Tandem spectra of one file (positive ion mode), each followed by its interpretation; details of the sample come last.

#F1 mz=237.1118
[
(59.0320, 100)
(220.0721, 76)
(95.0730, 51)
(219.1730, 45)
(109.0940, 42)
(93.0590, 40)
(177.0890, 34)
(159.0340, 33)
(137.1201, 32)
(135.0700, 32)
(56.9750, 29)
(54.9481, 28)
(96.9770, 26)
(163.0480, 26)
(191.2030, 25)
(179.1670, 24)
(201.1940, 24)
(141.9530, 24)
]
Neutral losses: C2H4O2 to 177.0890. No confident formula. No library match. Retention 203 s.

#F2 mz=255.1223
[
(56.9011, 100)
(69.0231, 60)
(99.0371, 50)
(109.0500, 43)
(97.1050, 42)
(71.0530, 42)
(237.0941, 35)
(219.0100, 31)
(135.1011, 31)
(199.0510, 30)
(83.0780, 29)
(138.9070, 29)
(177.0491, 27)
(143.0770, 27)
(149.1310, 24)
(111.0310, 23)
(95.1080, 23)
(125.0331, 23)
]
No confident formula. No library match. Retention 203 s.

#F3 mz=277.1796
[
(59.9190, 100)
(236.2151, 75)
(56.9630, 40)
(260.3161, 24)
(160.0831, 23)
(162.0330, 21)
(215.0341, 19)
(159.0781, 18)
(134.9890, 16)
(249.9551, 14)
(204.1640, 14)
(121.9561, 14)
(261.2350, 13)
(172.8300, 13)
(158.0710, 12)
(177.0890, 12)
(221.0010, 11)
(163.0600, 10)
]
No confident formula. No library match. Retention 204 s.

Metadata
Organism: Homo sapiens
Acquired on: Orbitrap Eclipse
Material: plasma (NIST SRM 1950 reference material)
Method: MS/MS in quadrupole linear ion trap
Data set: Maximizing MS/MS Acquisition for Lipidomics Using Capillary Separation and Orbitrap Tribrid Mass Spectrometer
Keywords: lipidomics, nanoLC, tribrid instrument
